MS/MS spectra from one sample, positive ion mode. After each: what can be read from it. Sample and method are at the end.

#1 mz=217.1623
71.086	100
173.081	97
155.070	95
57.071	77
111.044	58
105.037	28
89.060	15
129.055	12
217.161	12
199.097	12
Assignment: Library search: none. Formula: undetermined. Small ions: 71.086 C5H11+. tR 793 s.

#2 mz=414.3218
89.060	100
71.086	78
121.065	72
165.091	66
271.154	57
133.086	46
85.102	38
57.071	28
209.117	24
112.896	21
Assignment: [M+NH4]+ of C23H40O5; a weak lead is nonoxynol 4, CCCCCCCCCc1ccc(OCCOCCOCCOCCO)cc1 or something close to it. tR 774 s.
Candidates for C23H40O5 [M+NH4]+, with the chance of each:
  CCCCCCC(C)(C)c1ccc(OCCOCCOCCOCCO)cc1, p=0.30
  nonoxynol 4, CCCCCCCCCc1ccc(OCCOCCOCCOCCO)cc1, p=0.15
  not listed, p=0.55
Annotated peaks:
  57.071 C4H9+
  71.086 C5H11+
  85.102 C6H13+
  121.065 C8H9O+
  165.091 C10H13O2+
  209.117 C12H17O3+
  271.154 C14H23O5+ loss of C9H21N

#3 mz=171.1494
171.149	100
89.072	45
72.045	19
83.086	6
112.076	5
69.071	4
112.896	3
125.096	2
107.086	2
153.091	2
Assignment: [M+H]+ of C9H18N2O; a weak lead is 3-Cyclohexyl-1,1-dimethylurea, CN(C)C(=O)NC1CCCCC1 or something close to it. tR 817 s.
Candidates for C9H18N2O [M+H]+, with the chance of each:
  3-Cyclohexyl-1,1-dimethylurea, CN(C)C(=O)NC1CCCCC1, p=0.32
  not listed, p=0.68
Annotated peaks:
  69.071 C5H9+ loss of C4H10N2O
  72.045 C3H6NO+ loss of C6H13N
  83.086 C6H11+ loss of C3H8N2O
  89.072 C3H9N2O+ loss of C6H10
  107.086 C8H11+ loss of CH8N2O
  112.076 C6H10NO+ loss of C3H9N
  125.096 C8H13O+ loss of CH6N2
  171.149 precursor

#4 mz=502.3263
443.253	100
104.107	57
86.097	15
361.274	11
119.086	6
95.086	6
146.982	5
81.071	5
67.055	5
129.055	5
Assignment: Composition C24H50NNaO6P+; not identified further. tR 794 s.

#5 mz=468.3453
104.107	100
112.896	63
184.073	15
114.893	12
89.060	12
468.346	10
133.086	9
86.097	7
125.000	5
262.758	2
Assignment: Probably LPC O-15:0, C23H50NO6P, as [M+H]+. tR 833 s.
Annotated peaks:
  86.097 C5H12N+
  104.107 C5H14NO+
  125.000 C2H6O4P+
  184.073 C5H15NO4P+
  468.346 precursor

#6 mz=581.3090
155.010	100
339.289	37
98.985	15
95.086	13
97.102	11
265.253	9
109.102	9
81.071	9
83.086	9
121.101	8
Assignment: Tentatively the lipid LPI 18:1 (C27H51O12P, [M+H-H2O]+). tR 817 s.
Annotated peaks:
  81.071 C6H9+
  83.086 C6H11+
  95.086 C7H11+
  97.102 C7H13+
  98.985 H4O4P+
  109.102 C8H13+
  121.101 C9H13+
  155.010 C3H8O5P+
  265.253 C18H33O+

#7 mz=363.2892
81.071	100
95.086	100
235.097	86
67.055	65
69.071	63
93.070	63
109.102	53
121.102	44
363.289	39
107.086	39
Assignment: Ion C23H39O3+, likely [M+H-H2O]+ of C23H40O4; structure open. tR 791 s.
Annotated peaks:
  67.055 C5H7+
  69.071 C5H9+
  81.071 C6H9+
  93.070 C7H9+
  95.086 C7H11+
  107.086 C8H11+
  109.102 C8H13+
  121.102 C9H13+
  363.289 precursor

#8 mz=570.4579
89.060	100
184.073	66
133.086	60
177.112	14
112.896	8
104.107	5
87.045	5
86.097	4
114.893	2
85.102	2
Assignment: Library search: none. Formula: undetermined. Small ions: 133.086 C6H13O3+, 104.107 C5H14NO+, 89.060 C4H9O2+, 87.045 C4H7O2+. tR 820 s.

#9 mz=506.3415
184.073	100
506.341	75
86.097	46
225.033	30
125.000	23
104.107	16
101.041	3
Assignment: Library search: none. Formula: undetermined. Small ions: 104.107 C5H14NO+, 86.097 C5H12N+. tR 797 s.

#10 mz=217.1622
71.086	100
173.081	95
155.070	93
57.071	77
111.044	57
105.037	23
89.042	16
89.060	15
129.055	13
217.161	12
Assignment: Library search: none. Formula: undetermined. Small ions: 71.086 C5H11+. tR 827 s.

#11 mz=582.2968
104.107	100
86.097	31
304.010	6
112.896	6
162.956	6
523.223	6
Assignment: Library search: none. Formula candidates: C22H48NO16+ (score 0.44, explains 58%). Small ions: 104.107 C5H14NO+, 86.097 C5H12N+. tR 801 s.

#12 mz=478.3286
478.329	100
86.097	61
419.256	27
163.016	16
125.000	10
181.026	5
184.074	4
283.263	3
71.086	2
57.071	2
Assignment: Probably LPC 16:0, C24H50NO7P, as [M+H-H2O]+. tR 837 s.
Annotated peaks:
  71.086 C5H11+
  86.097 C5H12N+
  125.000 C2H6O4P+
  163.016 C5H8O4P+
  181.026 C5H10O5P+
  184.074 C5H15NO4P+
  478.329 precursor

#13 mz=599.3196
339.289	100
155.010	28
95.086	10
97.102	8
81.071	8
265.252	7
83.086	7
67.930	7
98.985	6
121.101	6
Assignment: Composition C27H52O12P+; not identified further. tR 817 s.

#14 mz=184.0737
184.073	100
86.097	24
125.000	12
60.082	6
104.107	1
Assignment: Composition C5H15NO4P+; not identified further. tR 784 s.
Candidates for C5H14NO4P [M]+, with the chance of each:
  Phosphocholine, C[N+](C)(C)CCOP(=O)([O-])O, p=0.48
  not listed, p=0.52
Annotated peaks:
  60.082 C3H10N+ loss of C2H5O4P
  86.097 C5H12N+ loss of H3PO4
  125.000 C2H6O4P+ loss of C3H9N
  184.073 precursor

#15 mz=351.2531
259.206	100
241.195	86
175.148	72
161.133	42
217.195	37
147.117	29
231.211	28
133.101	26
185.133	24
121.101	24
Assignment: Composition C21H35O4+; not identified further. tR 801 s.
Annotated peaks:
  121.101 C9H13+
  133.101 C10H13+
  147.117 C11H15+
  161.133 C12H17+ loss of C9H18O4
  175.148 C13H19+ loss of C8H16O4
  185.133 C14H17+ loss of C7H18O4
  217.195 C16H25+ loss of C5H10O4
  231.211 C17H27+ loss of C4H8O4
  241.195 C18H25+ loss of C3H10O4

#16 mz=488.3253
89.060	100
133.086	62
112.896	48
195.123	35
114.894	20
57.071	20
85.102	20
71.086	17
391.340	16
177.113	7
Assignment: [M+NH4]+ of C22H46O8S; a weak lead is CCCCCCCCCCCCCCOCCOCCOCCOCCOS(=O)(=O)O or something close to it. Likely class: Organic sulfuric acids and derivatives. tR 827 s.
Candidates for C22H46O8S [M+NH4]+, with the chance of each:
  CCCCCCCCCCCCCCOCCOCCOCCOCCOS(=O)(=O)O, p=0.61
  not listed, p=0.39
Annotated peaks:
  57.071 C4H9+
  71.086 C5H11+
  85.102 C6H13+
  89.060 C4H9O2+
  133.086 C6H13O3+
  177.113 C8H17O4+
  195.123 C8H19O5+

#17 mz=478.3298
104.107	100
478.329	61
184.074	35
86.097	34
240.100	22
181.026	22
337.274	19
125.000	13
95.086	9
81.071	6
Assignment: Ion C24H49NO6P+, likely [M+H]+ of C24H48NO6P; structure open. Likely class: Glycerophospholipids. tR 804 s.
Annotated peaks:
  81.071 C6H9+
  86.097 C5H12N+
  95.086 C7H11+
  104.107 C5H14NO+
  125.000 C2H6O4P+
  181.026 C5H10O5P+
  184.074 C5H15NO4P+
  240.100 C8H19NO5P+
  478.329 precursor

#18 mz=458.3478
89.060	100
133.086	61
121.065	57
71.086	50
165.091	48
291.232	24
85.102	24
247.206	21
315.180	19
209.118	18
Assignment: [M+NH4]+ of C25H44O6; a weak lead is CCCCCCCCCc1ccc(OCCOCCOCCOCCOCCO)cc1 or something close to it. Likely class: Benzene and substituted derivatives. tR 764 s.
Candidates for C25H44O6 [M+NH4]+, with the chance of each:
  CCCCCCCCCc1ccc(OCCOCCOCCOCCOCCO)cc1, p=0.17
  CCCCCCC(C)(C)c1ccc(OCCOCCOCCOCCOCCO)cc1, p=0.13
  not listed, p=0.70
Annotated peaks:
  71.086 C5H11+
  85.102 C6H13+
  121.065 C8H9O+
  165.091 C10H13O2+
  209.118 C12H17O3+
  247.206 C17H27O+
  315.180 C16H27O6+ loss of C9H21N

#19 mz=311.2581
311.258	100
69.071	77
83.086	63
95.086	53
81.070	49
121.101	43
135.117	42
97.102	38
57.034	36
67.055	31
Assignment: Ion C19H35O3+, likely [M+H-H2O]+ of C19H36O4; structure open. Likely class: Glycerolipids. tR 760 s.
Annotated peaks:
  57.034 C3H5O+
  67.055 C5H7+
  69.071 C5H9+
  81.070 C6H9+
  83.086 C6H11+
  95.086 C7H11+
  97.102 C7H13+
  121.101 C9H13+ loss of C10H22O3
  135.117 C10H15+ loss of C9H20O3
  311.258 precursor

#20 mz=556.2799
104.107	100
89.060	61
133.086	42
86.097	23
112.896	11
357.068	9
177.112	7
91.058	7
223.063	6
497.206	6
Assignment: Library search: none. Formula candidates: C24H46NO11S+ (score 0.28, explains 70%). Small ions: 133.086 C6H13O3+, 104.107 C5H14NO+, 89.060 C4H9O2+, 86.097 C5H12N+. tR 764 s.

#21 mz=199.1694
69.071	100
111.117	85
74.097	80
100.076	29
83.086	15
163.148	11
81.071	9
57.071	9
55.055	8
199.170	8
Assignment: Ion C12H23O2+, likely [M+H]+ of C12H22O2; structure open. tR 834 s.
Annotated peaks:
  55.055 C4H7+ loss of C8H16O2
  57.071 C4H9+ loss of C8H14O2
  69.071 C5H9+ loss of C7H14O2
  81.071 C6H9+ loss of C6H14O2
  83.086 C6H11+ loss of C6H12O2
  111.117 C8H15+ loss of C4H8O2
  163.148 C12H19+ loss of 2 H2O
  199.170 precursor

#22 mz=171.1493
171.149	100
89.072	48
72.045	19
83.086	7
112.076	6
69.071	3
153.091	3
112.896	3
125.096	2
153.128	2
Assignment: [M+H]+ of C9H18N2O; a weak lead is 3-Cyclohexyl-1,1-dimethylurea, CN(C)C(=O)NC1CCCCC1 or something close to it. tR 783 s.
Candidates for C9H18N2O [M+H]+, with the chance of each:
  3-Cyclohexyl-1,1-dimethylurea, CN(C)C(=O)NC1CCCCC1, p=0.32
  not listed, p=0.68
Annotated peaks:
  69.071 C5H9+ loss of C4H10N2O
  72.045 C3H6NO+ loss of C6H13N
  83.086 C6H11+ loss of C3H8N2O
  89.072 C3H9N2O+ loss of C6H10
  112.076 C6H10NO+ loss of C3H9N
  125.096 C8H13O+ loss of CH6N2
  171.149 precursor

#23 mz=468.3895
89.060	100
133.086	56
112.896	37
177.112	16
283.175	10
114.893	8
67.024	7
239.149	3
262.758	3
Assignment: Ion C24H54NO7+, likely [M+NH4]+ of C24H50O7; structure open. Likely class: Organooxygen compounds. tR 781 s.
Candidates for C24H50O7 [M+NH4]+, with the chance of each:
  Hexaethylene glycol monododecyl ether, CCCCCCCCCCCCOCCOCCOCCOCCOCCOCCO, p=0.14
  CCCCCCCCCCC(C)OCCOCCOCCOCCOCCOCCO (in silico), p=0.10
  CC(C)CC(C)CC(CC(C)C)OCCOCCOCCOCCOCCOCCO, p=0.05
  not listed, p=0.71

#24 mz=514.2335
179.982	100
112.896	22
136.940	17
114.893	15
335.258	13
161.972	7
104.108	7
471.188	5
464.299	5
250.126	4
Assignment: Probably LPE 18:3, C23H42NO7P, as [M+K]+. Another ion of the same compound would help confirm this. tR 758 s.
Annotated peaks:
  104.108 C5H14NO+
  161.972 C2H6KNO3P+
  179.982 C2H8KNO4P+

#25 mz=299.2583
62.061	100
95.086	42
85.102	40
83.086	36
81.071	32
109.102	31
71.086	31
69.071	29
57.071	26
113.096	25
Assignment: Composition C18H35O3+; not identified further. tR 831 s.
Candidates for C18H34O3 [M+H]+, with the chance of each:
  10-Oxooctadecanoic acid, CCCCCCCCC(=O)CCCCCCCCC(=O)O, p=0.12
  FA 18:1+1O, CCCCCCCCC1OC1CCCCCCCC(=O)O, p=0.07
  not listed, p=0.81
Annotated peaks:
  57.071 C4H9+
  69.071 C5H9+
  71.086 C5H11+
  81.071 C6H9+
  83.086 C6H11+
  85.102 C6H13+
  95.086 C7H11+
  109.102 C8H13+ loss of C10H22O3
  113.096 C7H13O+ loss of C11H22O2

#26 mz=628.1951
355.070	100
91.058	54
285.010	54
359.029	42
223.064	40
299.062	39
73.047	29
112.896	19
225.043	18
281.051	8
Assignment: Likely siloxane background ion. tR 831 s.

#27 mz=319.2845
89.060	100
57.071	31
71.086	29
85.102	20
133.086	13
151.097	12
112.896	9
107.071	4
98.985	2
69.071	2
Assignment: Ion C18H39O4+, likely [M+H]+ of C18H38O4; structure open. Likely class: Organooxygen compounds. tR 824 s.
Candidates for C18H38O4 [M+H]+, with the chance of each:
  Triethylene Glycol Monododecyl Ether, CCCCCCCCCCCCOCCOCCOCCO, p=0.30
  not listed, p=0.70
Annotated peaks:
  57.071 C4H9+
  71.086 C5H11+
  85.102 C6H13+
  107.071 C4H11O3+
  151.097 C6H15O4+ loss of C12H24

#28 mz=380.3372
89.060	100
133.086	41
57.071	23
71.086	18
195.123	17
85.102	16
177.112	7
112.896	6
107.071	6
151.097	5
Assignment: [M+NH4]+ of C20H42O5; probably 3,6,9,12-Tetraoxatetracosan-1-ol, CCCCCCCCCCCCOCCOCCOCCOCCO or a near isomer. Likely class: Organooxygen compounds. tR 814 s.
Candidates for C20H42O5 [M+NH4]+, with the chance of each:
  3,6,9,12-Tetraoxatetracosan-1-ol, CCCCCCCCCCCCOCCOCCOCCOCCO, p=0.71
  2-[2-[2-[2-(5-methylundecoxy)ethoxy]ethoxy]ethoxy]ethanol, CCCCCCC(C)CCCCOCCOCCOCCOCCO, p=0.05
  not listed, p=0.24
Annotated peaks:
  57.071 C4H9+
  71.086 C5H11+
  85.102 C6H13+
  107.071 C4H11O3+
  151.097 C6H15O4+
  195.123 C8H19O5+ loss of C12H27N

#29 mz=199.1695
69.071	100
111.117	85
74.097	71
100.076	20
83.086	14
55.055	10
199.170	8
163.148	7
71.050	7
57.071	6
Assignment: Ion C12H23O2+, likely [M+H]+ of C12H22O2; structure open. tR 794 s.
Annotated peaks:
  55.055 C4H7+ loss of C8H16O2
  57.071 C4H9+ loss of C8H14O2
  69.071 C5H9+ loss of C7H14O2
  71.050 C4H7O+ loss of C8H16O
  83.086 C6H11+ loss of C6H12O2
  111.117 C8H15+ loss of C4H8O2
  163.148 C12H19+ loss of 2 H2O
  199.170 precursor

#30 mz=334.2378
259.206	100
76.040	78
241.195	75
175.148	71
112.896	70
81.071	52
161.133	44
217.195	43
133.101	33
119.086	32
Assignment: Tentatively the lipid FA 18:4 amide of glycine (C20H31NO3, [M+H]+). tR 767 s.
Annotated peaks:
  76.040 C2H6NO2+
  81.071 C6H9+
  119.086 C9H11+
  133.101 C10H13+
  161.133 C12H17+ loss of C8H15NO3
  175.148 C13H19+ loss of C7H13NO3
  217.195 C16H25+ loss of C4H7NO3
  241.195 C18H25+ loss of C2H7NO3
  259.206 C18H27O+ loss of C2H5NO2

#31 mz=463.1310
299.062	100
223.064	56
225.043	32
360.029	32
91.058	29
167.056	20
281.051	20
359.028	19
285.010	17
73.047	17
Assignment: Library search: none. Formula: undetermined. tR 771 s.

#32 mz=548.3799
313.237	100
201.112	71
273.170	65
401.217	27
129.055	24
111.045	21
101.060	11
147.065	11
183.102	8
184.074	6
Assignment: Ion C28H54NO9+, likely [M+NH4]+ of C28H50O9; structure open. tR 767 s.

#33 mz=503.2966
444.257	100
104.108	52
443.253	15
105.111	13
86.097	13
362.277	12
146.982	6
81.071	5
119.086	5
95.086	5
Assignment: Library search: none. Formula: undetermined. Small ions: 104.108 C5H14NO+, 86.097 C5H12N+. tR 794 s.

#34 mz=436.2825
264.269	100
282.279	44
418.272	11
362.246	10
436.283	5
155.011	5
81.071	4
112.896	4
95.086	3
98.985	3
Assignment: Tentatively the lipid LPE O-16:2 (C21H42NO6P, [M+H]+). tR 814 s.
Annotated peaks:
  81.071 C6H9+
  155.011 C3H8O5P+
  264.269 C18H34N+ loss of C3H9O6P
  282.279 C18H36NO+ loss of C3H7O5P
  362.246 C18H37NO4P+ loss of C3H6O2
  418.272 C21H41NO5P+ loss of H2O
  436.283 precursor

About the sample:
Source given for the study: Bathymodiolus antarcticus|1684310
MS platform: Q Exactive
Preparation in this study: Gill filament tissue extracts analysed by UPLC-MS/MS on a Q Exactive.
Run details: material: gill filament
Title: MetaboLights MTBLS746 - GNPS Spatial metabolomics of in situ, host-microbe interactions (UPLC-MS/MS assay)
Tags: GNPS Metabolomics MetaboLights
